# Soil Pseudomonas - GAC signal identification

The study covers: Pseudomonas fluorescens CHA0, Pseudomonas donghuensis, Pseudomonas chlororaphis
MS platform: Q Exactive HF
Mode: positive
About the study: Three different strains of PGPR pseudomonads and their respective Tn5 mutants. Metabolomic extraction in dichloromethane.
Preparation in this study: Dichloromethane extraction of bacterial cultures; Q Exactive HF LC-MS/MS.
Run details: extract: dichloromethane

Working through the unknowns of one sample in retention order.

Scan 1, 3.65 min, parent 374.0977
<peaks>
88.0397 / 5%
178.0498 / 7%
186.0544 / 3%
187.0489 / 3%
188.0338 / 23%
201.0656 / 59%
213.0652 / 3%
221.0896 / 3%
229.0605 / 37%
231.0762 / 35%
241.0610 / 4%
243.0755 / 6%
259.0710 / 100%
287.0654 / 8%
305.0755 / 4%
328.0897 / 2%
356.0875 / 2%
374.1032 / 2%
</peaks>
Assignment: C17H16N3O7+; most likely C17H15N3O7 as [M+H]+. No structure assigned.
Peaks: 88.0397 = C3H6NO2+ | 178.0498 = C9H8NO3+ | 188.0338 = C10H6NO3+ | 201.0656 = C11H9N2O2+ | 229.0605 = C12H9N2O3+ | 231.0762 = C12H11N2O3+ | 241.0610 = C13H9N2O3+ | 259.0710 = C13H11N2O4+ | 374.1032 = precursor

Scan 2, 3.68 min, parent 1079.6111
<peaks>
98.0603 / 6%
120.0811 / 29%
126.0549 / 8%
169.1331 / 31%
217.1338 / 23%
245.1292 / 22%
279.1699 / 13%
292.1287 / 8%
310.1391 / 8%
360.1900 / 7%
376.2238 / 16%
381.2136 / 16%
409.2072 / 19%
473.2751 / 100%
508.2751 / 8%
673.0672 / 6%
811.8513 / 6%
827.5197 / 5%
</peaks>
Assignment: Fragments with one fitting formula: 126.0549 C6H8NO2+, 120.0811 C8H10N+, 98.0603 C5H8NO+. Often a marker: 120.0811 (phenylalanine immonium); isomers are possible.

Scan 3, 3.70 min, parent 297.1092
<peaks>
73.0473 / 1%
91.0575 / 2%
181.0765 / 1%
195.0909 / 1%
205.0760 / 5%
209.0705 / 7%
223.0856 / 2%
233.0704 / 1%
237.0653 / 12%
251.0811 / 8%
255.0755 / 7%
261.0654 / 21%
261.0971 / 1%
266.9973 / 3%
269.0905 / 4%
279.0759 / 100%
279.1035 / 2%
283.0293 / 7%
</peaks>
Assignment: Ion formula probably C16H18NaO4+. Another ion of the same compound would help confirm this. Much of the strong signal is not assigned to this ion.

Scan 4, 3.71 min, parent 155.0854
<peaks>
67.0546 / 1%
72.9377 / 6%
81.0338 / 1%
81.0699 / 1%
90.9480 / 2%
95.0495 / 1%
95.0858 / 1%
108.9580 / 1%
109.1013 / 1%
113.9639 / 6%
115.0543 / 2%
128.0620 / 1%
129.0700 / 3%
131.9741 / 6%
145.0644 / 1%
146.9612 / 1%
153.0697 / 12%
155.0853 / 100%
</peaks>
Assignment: Ion formula C12H11+; adduct and structure open. May be an in-source fragment.

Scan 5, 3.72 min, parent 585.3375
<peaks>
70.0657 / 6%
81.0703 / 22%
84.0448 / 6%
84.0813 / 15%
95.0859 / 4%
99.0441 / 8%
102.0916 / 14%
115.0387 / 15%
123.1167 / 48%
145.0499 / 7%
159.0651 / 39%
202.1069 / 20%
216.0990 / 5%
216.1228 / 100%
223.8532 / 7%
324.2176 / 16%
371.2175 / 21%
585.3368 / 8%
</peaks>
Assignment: Ion formula probably C29H49N2O10+.
Peaks: 70.0657 = C4H8N+ | 81.0703 = C6H9+ | 84.0448 = C4H6NO+ | 84.0813 = C5H10N+ | 95.0859 = C7H11+ | 99.0441 = C5H7O2+ | 102.0916 = C5H12NO+ | 115.0387 = C5H7O3+ | 123.1167 = C9H15+ | 145.0499 = C6H9O4+ | 159.0651 = C7H11O4+ | 202.1069 = C9H16NO4+ | 216.1228 = C10H18NO4+ | 324.2176 = C18H30NO4+ | 371.2175 = C18H31N2O6+ | 585.3368 = precursor

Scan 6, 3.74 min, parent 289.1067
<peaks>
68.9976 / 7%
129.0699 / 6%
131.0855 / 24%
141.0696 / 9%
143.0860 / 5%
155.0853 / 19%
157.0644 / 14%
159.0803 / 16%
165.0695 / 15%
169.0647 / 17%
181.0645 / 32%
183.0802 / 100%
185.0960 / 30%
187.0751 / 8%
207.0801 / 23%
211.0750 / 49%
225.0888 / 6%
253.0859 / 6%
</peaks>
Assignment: C16H17O5+; most likely C16H16O5 as [M+H]+. No structure assigned.
Peaks: 68.9976 = C3HO2+ | 129.0699 = C10H9+ | 131.0855 = C10H11+ | 141.0696 = C11H9+ | 143.0860 = C11H11+ | 155.0853 = C12H11+ | 157.0644 = C11H9O+ | 159.0803 = C11H11O+ | 165.0695 = C13H9+ | 169.0647 = C12H9O+ | 181.0645 = C13H9O+ | 183.0802 = C13H11O+ | 185.0960 = C13H13O+ | 187.0751 = C12H11O2+ | 207.0801 = C15H11O+ (CH6O4 lost) | 211.0750 = C14H11O2+ (C2H6O3 lost) | 253.0859 = C16H13O3+ (2 H2O lost)

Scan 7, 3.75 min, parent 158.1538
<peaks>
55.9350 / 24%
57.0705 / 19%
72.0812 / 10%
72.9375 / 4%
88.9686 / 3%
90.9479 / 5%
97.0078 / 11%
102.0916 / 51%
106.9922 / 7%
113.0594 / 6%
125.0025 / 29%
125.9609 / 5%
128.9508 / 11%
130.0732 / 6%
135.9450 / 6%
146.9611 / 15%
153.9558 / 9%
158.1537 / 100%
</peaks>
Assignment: C9H20NO+; most likely C9H19NO as [M+H]+. No structure assigned.

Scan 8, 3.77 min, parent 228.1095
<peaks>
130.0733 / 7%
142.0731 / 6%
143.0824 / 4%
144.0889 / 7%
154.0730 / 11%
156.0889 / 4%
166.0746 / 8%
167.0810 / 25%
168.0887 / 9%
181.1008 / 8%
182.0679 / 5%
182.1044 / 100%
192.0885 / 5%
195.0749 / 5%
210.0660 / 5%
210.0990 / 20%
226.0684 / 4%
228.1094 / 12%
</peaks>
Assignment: C8H14N5O3+; most likely C8H13N5O3 as [M+H]+. No structure assigned.
Peaks: 143.0824 = C6H11N2O2+ (C2H3N3O lost) | 154.0730 = C5H8N5O+ (C3H6O2 lost) | 168.0887 = C6H10N5O+ (C2H4O2 lost) | 182.0679 = C6H8N5O2+ (C2H6O lost) | 182.1044 = C7H12N5O+ (CH2O2 lost) | 192.0885 = C8H10N5O+ (2 H2O lost) | 210.0990 = C8H12N5O2+ (H2O lost) | 228.1094 = precursor

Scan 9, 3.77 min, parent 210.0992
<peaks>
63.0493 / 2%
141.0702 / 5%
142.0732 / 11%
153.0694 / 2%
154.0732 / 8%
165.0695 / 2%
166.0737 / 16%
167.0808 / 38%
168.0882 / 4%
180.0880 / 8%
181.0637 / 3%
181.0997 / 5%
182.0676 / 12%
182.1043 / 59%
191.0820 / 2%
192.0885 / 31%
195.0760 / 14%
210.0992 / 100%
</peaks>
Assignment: C8H12N5O2+; most likely C8H11N5O2 as [M+H]+. No structure assigned.
Peaks: 154.0732 = C5H8N5O+ (C3H4O lost) | 168.0882 = C6H10N5O+ (C2H2O lost) | 180.0880 = C7H10N5O+ (CH2O lost) | 182.0676 = C6H8N5O2+ (C2H4 lost) | 182.1043 = C7H12N5O+ (CO lost) | 192.0885 = C8H10N5O+ (H2O lost) | 195.0760 = C7H9N5O2+• | 210.0992 = precursor

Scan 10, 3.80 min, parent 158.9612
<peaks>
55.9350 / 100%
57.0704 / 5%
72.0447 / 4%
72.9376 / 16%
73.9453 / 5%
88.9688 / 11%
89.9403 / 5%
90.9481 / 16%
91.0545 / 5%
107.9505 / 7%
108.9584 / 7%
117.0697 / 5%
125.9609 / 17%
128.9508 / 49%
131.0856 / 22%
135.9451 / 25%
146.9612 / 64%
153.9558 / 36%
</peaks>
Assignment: Likely inorganic or metal-containing ion.

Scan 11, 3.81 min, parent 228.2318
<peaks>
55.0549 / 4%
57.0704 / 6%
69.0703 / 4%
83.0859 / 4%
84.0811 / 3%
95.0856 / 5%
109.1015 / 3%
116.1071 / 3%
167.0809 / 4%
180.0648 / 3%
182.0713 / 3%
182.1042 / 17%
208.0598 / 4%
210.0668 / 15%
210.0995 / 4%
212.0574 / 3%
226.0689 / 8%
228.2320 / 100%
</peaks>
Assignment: Ion formula C14H30NO+; adduct and structure open. A better scan would help confirm this.

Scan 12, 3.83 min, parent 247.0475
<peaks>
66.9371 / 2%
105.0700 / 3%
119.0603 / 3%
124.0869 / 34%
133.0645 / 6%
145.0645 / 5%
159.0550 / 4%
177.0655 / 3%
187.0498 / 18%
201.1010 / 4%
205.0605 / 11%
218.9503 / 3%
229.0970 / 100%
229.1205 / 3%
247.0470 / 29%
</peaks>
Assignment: Ion formula C13H8N2NaO2+; adduct and structure open. Another ion of the same compound would help confirm this. Much of the strong signal is not assigned to this ion.

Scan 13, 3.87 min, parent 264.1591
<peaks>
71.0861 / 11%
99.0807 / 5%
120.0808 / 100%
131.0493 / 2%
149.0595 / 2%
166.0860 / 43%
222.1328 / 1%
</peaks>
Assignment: Tentatively 2-(4-methylpentanoylamino)-3-phenylpropanoic acid, CC(C)CCC(=O)NC(Cc1ccccc1)C(=O)O or a related isomer (C15H21NO3, [M+H]+).
Structure candidates for C15H21NO3 [M+H]+, most likely first: Phe-C6:0, CCCCCC(=O)NC(Cc1ccccc1)C(=O)O (0.10) | 2-(4-methylpentanoylamino)-3-phenylpropanoic acid, CC(C)CCC(=O)NC(Cc1ccccc1)C(=O)O (0.07) | not listed (0.83)
Peaks: 71.0861 = C5H11+ | 99.0807 = C6H11O+ | 120.0808 = C8H10N+ | 166.0860 = C9H12NO2+ (C6H10O lost)

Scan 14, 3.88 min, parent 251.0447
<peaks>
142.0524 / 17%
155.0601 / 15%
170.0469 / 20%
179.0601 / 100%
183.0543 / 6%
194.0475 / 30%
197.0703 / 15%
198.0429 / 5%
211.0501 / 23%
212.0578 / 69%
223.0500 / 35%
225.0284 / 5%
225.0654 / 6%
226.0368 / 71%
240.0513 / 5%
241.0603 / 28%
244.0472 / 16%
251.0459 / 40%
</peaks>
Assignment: [M+H-H2O]+ of C14H8N2O4; best candidate, uncertain: Phenazine-1,6-dicarboxylic acid, O=C(O)c1cccc2nc3c(C(=O)O)cccc3nc12.
Structure candidates for C14H8N2O4 [M+H-H2O]+, most likely first: Phenazine-1,6-dicarboxylic acid, O=C(O)c1cccc2nc3c(C(=O)O)cccc3nc12 (0.52) | not listed (0.48)
Peaks: 179.0601 = C12H7N2+ (C2O3 lost) | 223.0500 = C13H7N2O2+ (CO lost) | 251.0459 = precursor

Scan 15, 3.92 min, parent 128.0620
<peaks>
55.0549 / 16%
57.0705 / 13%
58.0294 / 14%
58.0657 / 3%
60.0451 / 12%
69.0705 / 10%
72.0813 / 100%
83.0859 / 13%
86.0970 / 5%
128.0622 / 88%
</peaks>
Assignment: No annotation.

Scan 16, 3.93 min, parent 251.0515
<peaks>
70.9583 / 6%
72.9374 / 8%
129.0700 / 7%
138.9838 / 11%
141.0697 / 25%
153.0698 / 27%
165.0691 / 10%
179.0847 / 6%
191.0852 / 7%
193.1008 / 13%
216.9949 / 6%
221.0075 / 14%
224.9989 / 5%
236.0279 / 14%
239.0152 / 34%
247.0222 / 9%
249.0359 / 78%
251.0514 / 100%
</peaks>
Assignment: No annotation.

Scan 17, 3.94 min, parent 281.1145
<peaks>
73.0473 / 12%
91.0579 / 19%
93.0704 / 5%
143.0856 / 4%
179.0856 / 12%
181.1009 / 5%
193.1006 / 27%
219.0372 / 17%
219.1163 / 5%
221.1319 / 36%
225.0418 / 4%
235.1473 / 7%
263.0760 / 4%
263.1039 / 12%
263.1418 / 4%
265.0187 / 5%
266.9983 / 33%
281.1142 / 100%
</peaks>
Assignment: Ion formula C16H18NaO3+; adduct and structure open. Another ion of the same compound would help confirm this.

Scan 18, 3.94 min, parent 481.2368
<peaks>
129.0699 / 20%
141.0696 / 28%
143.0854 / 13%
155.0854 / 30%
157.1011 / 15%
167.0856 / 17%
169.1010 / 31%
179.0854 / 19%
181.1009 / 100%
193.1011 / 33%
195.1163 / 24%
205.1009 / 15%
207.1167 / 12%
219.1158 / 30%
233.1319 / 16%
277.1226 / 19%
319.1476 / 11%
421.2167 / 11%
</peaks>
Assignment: Mass differences fit C2H4O2 to 421.2167. Fragments with one fitting formula: 169.1010 C13H13+, 157.1011 C12H13+, 155.0854 C12H11+, 143.0854 C11H11+, 141.0696 C11H9+, 129.0699 C10H9+. Tentative formulas, best first: C24H37N2O6S+, score 0.49.

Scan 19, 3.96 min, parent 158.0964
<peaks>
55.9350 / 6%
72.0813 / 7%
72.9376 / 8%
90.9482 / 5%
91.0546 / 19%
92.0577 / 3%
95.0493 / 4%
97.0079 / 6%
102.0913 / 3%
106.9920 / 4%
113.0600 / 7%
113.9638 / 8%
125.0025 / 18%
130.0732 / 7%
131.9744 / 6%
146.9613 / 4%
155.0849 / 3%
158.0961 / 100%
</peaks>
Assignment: Fragments with one fitting formula: 91.0546 C7H7+. Often a marker: 91.0546 (benzyl or tropylium); isomers are possible.

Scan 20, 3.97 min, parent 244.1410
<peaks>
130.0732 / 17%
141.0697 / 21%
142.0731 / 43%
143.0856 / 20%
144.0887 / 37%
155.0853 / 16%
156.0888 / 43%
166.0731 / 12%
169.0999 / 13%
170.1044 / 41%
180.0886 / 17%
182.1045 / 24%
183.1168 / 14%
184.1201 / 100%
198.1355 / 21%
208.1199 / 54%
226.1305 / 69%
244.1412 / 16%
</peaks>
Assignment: Ion formula C16H19O2+; adduct and structure open. The selected precursor is its M+1 isotope peak.

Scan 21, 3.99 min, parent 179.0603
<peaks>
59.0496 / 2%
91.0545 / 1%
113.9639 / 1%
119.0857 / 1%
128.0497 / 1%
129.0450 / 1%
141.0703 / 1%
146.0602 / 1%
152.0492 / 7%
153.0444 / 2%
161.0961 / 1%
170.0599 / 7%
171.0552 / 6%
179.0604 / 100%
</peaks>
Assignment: Ion formula C12H7N2+; adduct and structure open. May be an in-source fragment.

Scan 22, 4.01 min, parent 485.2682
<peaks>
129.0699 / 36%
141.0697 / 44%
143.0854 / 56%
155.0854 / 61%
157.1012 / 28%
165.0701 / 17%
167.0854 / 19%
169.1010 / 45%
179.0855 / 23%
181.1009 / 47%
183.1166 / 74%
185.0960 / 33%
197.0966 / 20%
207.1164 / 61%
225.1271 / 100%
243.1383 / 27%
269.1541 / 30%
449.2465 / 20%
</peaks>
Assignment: Ion formula probably C32H37O4+.
Peaks: 129.0699 = C10H9+ | 141.0697 = C11H9+ | 143.0854 = C11H11+ | 155.0854 = C12H11+ | 157.1012 = C12H13+ | 165.0701 = C13H9+ | 167.0854 = C13H11+ | 169.1010 = C13H13+ | 179.0855 = C14H11+ | 181.1009 = C14H13+ | 183.1166 = C14H15+ | 185.0960 = C13H13O+ | 197.0966 = C14H13O+ | 207.1164 = C16H15+ | 225.1271 = C16H17O+ | 243.1383 = C16H19O2+ | 269.1541 = C18H21O2+

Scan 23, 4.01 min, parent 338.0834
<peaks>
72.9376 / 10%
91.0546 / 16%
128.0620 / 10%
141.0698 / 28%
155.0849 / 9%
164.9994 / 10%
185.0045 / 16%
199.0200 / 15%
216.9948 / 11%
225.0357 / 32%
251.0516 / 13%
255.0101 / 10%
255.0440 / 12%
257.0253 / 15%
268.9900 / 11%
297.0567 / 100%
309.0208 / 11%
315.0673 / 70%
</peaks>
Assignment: Fragments with one fitting formula: 141.0698 C11H9+, 91.0546 C7H7+. Often a marker: 91.0546 (benzyl or tropylium); isomers are possible.

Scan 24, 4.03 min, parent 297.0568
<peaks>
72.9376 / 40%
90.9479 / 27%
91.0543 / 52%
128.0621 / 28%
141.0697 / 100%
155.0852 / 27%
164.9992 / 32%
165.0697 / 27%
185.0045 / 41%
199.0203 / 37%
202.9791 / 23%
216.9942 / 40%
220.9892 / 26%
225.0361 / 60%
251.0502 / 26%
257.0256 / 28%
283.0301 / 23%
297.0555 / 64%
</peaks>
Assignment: Fragments with one fitting formula: 141.0697 C11H9+, 91.0543 C7H7+. Often a marker: 91.0543 (benzyl or tropylium); isomers are possible.

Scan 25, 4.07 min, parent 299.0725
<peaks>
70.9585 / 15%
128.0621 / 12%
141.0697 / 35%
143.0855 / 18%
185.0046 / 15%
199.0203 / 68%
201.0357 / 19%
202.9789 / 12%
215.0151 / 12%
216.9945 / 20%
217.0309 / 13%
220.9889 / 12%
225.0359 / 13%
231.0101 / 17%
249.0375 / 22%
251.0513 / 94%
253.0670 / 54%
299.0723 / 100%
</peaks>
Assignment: Likely iron adduct ion: FeC16H19O2+.
